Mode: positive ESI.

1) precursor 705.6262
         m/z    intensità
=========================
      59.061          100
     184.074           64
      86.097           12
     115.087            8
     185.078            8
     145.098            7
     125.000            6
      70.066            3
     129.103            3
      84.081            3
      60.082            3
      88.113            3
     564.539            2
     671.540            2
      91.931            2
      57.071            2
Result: Low-mass fragments fit 115.087 C5H11N2O+, 86.097 C5H12N+, 59.061 C2H7N2+. No formula scored well. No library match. Elutes at 813 s.

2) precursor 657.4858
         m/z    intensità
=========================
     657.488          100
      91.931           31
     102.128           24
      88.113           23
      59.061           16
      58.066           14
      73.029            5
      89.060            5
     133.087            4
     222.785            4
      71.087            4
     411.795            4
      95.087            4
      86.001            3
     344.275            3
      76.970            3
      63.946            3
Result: Composition C39H70KO5+; not identified further. This ion alone may not settle the call. Elutes at 817 s.

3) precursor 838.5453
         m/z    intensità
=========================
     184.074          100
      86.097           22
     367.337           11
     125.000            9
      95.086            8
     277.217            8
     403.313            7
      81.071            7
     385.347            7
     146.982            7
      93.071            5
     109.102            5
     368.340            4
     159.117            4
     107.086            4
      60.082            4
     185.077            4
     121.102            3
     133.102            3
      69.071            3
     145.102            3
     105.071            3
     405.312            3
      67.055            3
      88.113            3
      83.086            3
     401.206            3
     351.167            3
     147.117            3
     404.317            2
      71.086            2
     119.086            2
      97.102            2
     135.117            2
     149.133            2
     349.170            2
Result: Low-mass fragments fit 95.086 C7H11+, 86.097 C5H12N+, 81.071 C6H9+. No formula scored well. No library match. Elutes at 819 s.

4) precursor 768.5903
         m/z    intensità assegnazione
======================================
     184.074          100
      86.097           31    C5H12N+
     768.588           26 C44H83NO7P+ (precursor)
     146.982           14
     125.000           10   C2H6O4P+
      71.086            9     C5H11+
      69.071            8      C5H9+
     709.513            7
      83.086            6     C6H11+
     279.233            6  C18H31O2+
      57.071            6      C4H9+
      85.102            6     C6H13+
      60.082            5    C3H10N+
      97.102            5     C7H13+
      81.071            5      C6H9+
     367.337            5    C27H43+
      95.086            4
     185.076            4
     104.108            4
     102.128            3
      91.931            3
     405.311            3
     109.102            3
      59.061            3
      67.055            3
     159.117            3
     368.341            3
     280.236            2
     111.117            2
      71.074            2
     297.245            2
Result: Best ion formula, uncertain: C44H83NO7P+. Likely class: Glycerophospholipids. Elutes at 811 s.

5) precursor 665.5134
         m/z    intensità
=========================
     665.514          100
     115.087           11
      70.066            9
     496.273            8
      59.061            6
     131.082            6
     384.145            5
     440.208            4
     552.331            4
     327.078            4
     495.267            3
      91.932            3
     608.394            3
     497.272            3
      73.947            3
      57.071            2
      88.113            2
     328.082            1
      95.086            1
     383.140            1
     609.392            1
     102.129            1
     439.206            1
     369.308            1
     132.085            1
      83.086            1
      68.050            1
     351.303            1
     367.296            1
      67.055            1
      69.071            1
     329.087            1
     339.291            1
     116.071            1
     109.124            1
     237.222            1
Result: Low-mass fragments fit 116.071 C5H10NO2+, 115.087 C5H11N2O+, 102.129 C6H16N+, 95.086 C7H11+, 88.113 C5H14N+, 83.086 C6H11+, 70.066 C4H8N+, 69.071 C5H9+, 68.050 C4H6N+, 67.055 C5H7+, 59.061 C2H7N2+, 57.071 C4H9+. Commonly read as 70.066 (proline immonium), though other structures fit. No formula scored well. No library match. Elutes at 808 s.

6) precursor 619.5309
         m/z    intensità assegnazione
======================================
     601.520          100 C39H69O4+ (loss of H2O)
      95.086           80     C7H11+
      81.071           69      C6H9+
      67.055           62      C5H7+
     619.531           61 C39H71O5+ (precursor)
      69.071           52      C5H9+
     109.102           44     C8H13+
      83.086           44     C6H11+
     602.523           34
      93.071           28      C7H9+
      97.102           26     C7H13+
     121.102           26     C9H13+
     339.290           25  C21H39O3+
     107.086           24     C8H11+
      79.055           24      C6H7+
     123.117           22     C9H15+
     337.274           22  C21H37O3+
     135.117           20    C10H15+
      55.055           16      C4H7+
      71.086           16     C5H11+
     119.086           15     C9H11+
      57.071           14      C4H9+
     527.484           14 C36H63O2+ (loss of C3H8O3)
      91.055           14      C7H7+
     149.133           13    C11H17+
     105.071           13      C8H9+
     133.102           12    C10H13+
     111.117           11     C8H15+
     161.133           11    C12H17+
      88.113           10
     145.102           10    C11H13+
     137.133            9    C10H17+
     147.117            9    C11H15+
      57.034            9     C3H5O+
     545.494            8 C36H65O3+ (loss of C3H6O2)
      97.066            8     C6H9O+
Result: C39H71O5+; most likely C39H70O5 as [M+H]+. No structure assigned. Elutes at 816 s.

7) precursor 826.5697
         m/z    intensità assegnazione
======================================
     184.074          100
      86.097           26    C5H12N+
     125.000           11
     826.561            8
     185.077            7
      59.061            7
     162.956            6
      60.082            3
     767.496            3
     198.090            2
Result: Best ion formula, uncertain: C47H82NNaO7P+. This ion alone may not settle the call. Elutes at 812 s.

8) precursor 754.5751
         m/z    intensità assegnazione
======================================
     613.557          100 C41H73O3+ (loss of C2H8NO4P)
      71.086           54     C5H11+
      57.071           41      C4H9+
      85.102           31     C6H13+
     614.560           28
      88.113           19    C5H14N+
     184.074           18
      59.061           16
      57.034           16     C3H5O+
      81.071           10      C6H9+
      67.055            9      C5H7+
     337.274            8  C21H37O3+
      95.086            7     C7H11+
     362.277            7
      86.097            6    C5H12N+
      91.055            6      C7H7+
      69.071            6      C5H9+
      93.071            6      C7H9+
     104.108            5   C5H14NO+
     330.280            5  C22H36NO+
      79.055            5      C6H7+
      91.928            5
      83.086            4     C6H11+
     361.274            4  C23H37O3+
     105.070            4
     121.102            4
     109.102            3
      91.935            2
Result: Best ion formula, uncertain: C43H81NO7P+. Likely class: Glycerophospholipids. Elutes at 810 s.

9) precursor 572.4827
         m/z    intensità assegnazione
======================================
     334.251          100 C19H37KNO+
     572.482           97 C35H67KNO2+ (precursor)
      60.045           32    C2H6NO+
     335.255           14
      71.086           13     C5H11+
      95.086           12     C7H11+
      57.071           12      C4H9+
      81.071            9      C6H9+
     555.423            7
     280.264            7  C18H34NO+
      85.102            6     C6H13+
      67.055            6      C5H7+
      91.055            6      C7H7+
      69.071            6      C5H9+
     316.241            6  C19H35KN+
      78.011            6
      83.086            6     C6H11+
     109.102            5     C8H13+
      97.102            5     C7H13+
      59.061            4
     104.027            4
     251.238            3
     123.117            3
Result: Best ion formula, uncertain: C35H67KNO2+. This ion alone may not settle the call. Elutes at 807 s.

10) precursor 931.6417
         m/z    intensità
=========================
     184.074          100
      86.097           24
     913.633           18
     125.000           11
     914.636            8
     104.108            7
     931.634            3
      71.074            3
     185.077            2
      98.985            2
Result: Neutral losses: H2O to 913.633. Low-mass fragments fit 104.108 C5H14NO+, 86.097 C5H12N+. No formula scored well. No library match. Elutes at 819 s.

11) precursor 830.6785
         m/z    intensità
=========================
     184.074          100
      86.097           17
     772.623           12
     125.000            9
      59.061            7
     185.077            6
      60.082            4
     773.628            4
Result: Tentatively the lipid SM 42:2;O3 (C47H93N2O7P, [M+H]+). The selected precursor is its M+1 isotope peak. Elutes at 808 s.

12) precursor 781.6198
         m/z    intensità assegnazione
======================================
     184.074          100
      86.097           94    C5H12N+
     781.623           90 C43H87N2NaO6P+ (precursor)
     598.555           82
     146.982           80
     262.253           64
     722.548           44 C40H78NNaO6P+ (loss of C3H9N)
     599.563           22
     118.123           19   C6H16NO+
      59.061           13    C2H7N2+
     602.590           12
     125.000           11
     723.559           11
     764.643           11
      71.074           10
      95.086           10     C7H11+
      81.071           10      C6H9+
     104.108            8   C5H14NO+
      91.931            8
      69.071            7      C5H9+
      71.087            6     C5H11+
      67.055            6      C5H7+
     558.565            6
      93.071            5      C7H9+
      85.102            5     C6H13+
      57.071            5      C4H9+
     280.266            5  C18H34NO+
      79.055            5      C6H7+
      83.087            4     C6H11+
     584.582            4
      82.066            4     C5H8N+
     639.576            4
     250.255            4   C17H32N+
      60.082            4    C3H10N+
      88.113            4
      97.102            3
Result: Best ion formula, uncertain: C43H87N2NaO6P+. Elutes at 819 s.

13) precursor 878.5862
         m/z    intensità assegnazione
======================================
     184.074          100
     146.982           90 C2H5NaO4P+
     810.599           77
      86.097           50    C5H12N+
     811.602           28
     627.533           20
     605.553           13
      95.086           11     C7H11+
     125.001           10
      81.071           10      C6H9+
     751.525           10
      88.113            9    C5H14N+
      91.931            8
      71.074            7
     628.536            7
      69.071            6      C5H9+
     820.611            6
      97.102            5     C7H13+
      71.086            5     C5H11+
     109.102            5     C8H13+
      83.087            4     C6H11+
      90.068            3
      67.055            3
     809.585            3
      85.102            3
     185.078            3
      87.100            2
     878.592            2 C47H86NNaO10P+ (precursor)
     821.614            2
Result: Best ion formula, uncertain: C47H86NNaO10P+. This ion alone may not settle the call. Elutes at 810 s.

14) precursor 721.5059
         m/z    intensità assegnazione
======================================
      59.061          100    C2H7N2+
     184.074           87
      86.097           15    C5H12N+
     125.000            8
     185.077            5
      60.082            4    C3H10N+
     380.317            4
     579.534            4
     580.540            3
     116.071            3
      70.066            3
     102.128            2
Result: Best ion formula, uncertain: C44H70N2O4P+. This ion alone may not settle the call. Elutes at 816 s.

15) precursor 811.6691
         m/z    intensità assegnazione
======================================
     184.074          100
      86.097           19    C5H12N+
     125.000           10
     146.982            4
      60.082            3
     185.077            3
Result: Probably SM 42:3;O2, C47H91N2O6P, as [M+H]+. Elutes at 810 s.

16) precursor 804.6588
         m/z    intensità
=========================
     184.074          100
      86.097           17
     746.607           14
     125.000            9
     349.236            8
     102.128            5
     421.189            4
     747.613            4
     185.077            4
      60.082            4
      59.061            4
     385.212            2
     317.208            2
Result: Low-mass fragments fit 102.128 C6H16N+, 86.097 C5H12N+. No formula scored well. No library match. Elutes at 806 s.

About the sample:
Source: Homo sapiens
Mass spectrometer: Q-Exactive
Preparation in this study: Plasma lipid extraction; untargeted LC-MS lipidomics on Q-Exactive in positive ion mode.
Method: positive mode LC-MS, Q-Exactive
Clinical group: normal control
Material: plasma
Title: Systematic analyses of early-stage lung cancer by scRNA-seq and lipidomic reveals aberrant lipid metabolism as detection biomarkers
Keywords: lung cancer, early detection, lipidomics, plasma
